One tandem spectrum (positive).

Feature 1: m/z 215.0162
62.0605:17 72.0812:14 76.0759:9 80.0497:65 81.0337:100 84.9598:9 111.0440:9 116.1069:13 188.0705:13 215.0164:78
Ion formula C6H8NaO7+; adduct and structure open. This ion alone may not settle the call. Observed at 0.4 min.

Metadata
Organism: Homo sapiens
Mass spectrometer: Q Exactive
This injection: material: human milk
